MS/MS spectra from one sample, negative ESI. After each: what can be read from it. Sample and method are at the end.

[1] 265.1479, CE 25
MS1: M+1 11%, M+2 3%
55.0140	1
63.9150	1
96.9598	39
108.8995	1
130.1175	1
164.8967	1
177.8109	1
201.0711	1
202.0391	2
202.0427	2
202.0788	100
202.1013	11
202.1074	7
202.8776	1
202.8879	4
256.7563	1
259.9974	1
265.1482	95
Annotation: Ion formula C12H25O4S-; adduct and structure open. Retention 22.9 min.

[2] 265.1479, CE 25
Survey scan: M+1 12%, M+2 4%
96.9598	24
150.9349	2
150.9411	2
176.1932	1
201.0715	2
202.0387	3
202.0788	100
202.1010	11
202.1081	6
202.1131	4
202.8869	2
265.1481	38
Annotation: Ion formula C12H25O4S-; adduct and structure open. Much of the strong signal is not assigned to this ion. Retention 23.0 min.

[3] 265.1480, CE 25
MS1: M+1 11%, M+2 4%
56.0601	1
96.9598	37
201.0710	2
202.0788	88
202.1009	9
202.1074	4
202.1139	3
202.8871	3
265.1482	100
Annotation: Ion formula C12H25O4S-; adduct and structure open. Retention 23.1 min.

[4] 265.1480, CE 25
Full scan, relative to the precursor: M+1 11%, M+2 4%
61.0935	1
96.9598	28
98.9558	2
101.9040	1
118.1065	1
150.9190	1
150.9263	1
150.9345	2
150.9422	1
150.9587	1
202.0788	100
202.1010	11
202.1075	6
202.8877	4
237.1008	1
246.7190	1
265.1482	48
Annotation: Ion formula C12H25O4S-; adduct and structure open. Much of the strong signal is not assigned to this ion. Retention 23.1 min.

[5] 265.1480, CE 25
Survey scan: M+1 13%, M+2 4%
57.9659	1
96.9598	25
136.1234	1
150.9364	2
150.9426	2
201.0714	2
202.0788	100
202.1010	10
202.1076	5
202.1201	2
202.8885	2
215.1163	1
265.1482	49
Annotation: Ion formula C12H25O4S-; adduct and structure open. Much of the strong signal is not assigned to this ion. Retention 23.3 min.

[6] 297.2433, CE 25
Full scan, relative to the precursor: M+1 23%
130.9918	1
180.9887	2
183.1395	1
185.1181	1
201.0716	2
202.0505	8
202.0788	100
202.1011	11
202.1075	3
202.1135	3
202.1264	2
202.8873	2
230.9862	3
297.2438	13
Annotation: Likely formula C18H34O3 ([M-H]-, ion C18H33O3-). Much of the strong signal is not assigned to this ion. Retention 23.3 min.

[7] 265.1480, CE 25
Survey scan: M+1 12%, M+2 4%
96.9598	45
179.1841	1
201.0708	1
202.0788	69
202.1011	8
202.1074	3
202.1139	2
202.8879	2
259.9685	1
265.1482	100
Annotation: Ion formula C12H25O4S-; adduct and structure open. Retention 23.4 min.

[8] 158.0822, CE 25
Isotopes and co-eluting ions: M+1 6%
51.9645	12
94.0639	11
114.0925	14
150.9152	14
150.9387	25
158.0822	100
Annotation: Ion formula probably C7H12NO3-. Retention 23.4 min.

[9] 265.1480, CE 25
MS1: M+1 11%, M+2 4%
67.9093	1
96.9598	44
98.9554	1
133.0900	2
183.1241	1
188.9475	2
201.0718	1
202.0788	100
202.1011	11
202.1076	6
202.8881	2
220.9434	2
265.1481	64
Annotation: Ion formula C12H25O4S-; adduct and structure open. Much of the strong signal is not assigned to this ion. Retention 23.4 min.

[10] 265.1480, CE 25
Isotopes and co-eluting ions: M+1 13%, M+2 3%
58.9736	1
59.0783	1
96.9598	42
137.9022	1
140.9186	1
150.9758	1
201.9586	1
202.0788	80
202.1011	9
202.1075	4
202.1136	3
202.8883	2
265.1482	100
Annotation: Ion formula C12H25O4S-; adduct and structure open. Retention 23.5 min.

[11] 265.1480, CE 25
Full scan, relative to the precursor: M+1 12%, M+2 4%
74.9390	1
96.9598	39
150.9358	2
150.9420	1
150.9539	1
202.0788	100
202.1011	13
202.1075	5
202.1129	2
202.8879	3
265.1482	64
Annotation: Ion formula C12H25O4S-; adduct and structure open. Much of the strong signal is not assigned to this ion. Retention 23.6 min.

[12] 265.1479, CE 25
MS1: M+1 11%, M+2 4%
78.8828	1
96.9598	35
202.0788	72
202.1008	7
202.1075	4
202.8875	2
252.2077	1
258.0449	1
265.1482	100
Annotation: Ion formula C12H25O4S-; adduct and structure open. Retention 23.7 min.

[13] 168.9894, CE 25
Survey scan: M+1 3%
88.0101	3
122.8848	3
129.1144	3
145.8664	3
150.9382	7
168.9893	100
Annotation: Reads as inorganic or metal-containing ion. (p = 0.65). Retention 23.7 min.

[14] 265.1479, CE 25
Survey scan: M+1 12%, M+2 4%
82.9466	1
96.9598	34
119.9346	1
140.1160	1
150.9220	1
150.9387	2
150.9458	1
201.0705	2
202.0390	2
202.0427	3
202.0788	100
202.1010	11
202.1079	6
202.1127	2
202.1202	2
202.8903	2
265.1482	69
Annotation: Ion formula C12H25O4S-; adduct and structure open. Much of the strong signal is not assigned to this ion. Retention 23.9 min.

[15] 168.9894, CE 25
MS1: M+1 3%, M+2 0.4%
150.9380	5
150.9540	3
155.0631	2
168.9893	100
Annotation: Reads as inorganic or metal-containing ion. A better scan would help confirm this. (p = 0.78). Retention 24.0 min.

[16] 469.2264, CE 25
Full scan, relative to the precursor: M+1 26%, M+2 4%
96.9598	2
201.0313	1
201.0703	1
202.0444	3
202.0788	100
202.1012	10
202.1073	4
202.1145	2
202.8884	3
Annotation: Likely magnesium adduct ion: MgC18H36N3O8Na-. (p = 0.50). Retention 24.0 min.

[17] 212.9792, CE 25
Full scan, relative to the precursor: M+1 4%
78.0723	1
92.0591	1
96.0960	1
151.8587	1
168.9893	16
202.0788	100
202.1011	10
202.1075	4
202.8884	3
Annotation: Ion formula C4F7O2-; adduct and structure open. Much of the strong signal is not assigned to this ion. Retention 24.2 min.

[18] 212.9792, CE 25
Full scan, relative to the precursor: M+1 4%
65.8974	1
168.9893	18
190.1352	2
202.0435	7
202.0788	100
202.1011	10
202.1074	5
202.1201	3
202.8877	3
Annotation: Ion formula C4F7O2-; adduct and structure open. Much of the strong signal is not assigned to this ion. Retention 24.5 min.

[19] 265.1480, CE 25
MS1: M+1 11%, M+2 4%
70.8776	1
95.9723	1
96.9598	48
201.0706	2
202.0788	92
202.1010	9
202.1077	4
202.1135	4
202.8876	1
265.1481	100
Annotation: Ion formula C12H25O4S-; adduct and structure open. Retention 24.5 min.

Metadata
Source: Homo sapiens
Mass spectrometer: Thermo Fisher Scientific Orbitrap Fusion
Preparation in this study: Milk and stool extracted with ice-cold methanol (stool in methanol:water 1:1, bead-beaten), diluted 1:10; reversed-phase Luna C18 LC, Orbitrap Fusion, positive and negative mode, 120,000 resolution.
Study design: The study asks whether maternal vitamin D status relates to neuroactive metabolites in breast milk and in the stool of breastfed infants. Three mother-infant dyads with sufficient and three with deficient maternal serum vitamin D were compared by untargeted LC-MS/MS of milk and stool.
Extract: methanol
Material: infant stool
Clinical group: maternal vitamin D sufficient (25-D >45 ng/mL)
Sample: vitamin d status: High
Data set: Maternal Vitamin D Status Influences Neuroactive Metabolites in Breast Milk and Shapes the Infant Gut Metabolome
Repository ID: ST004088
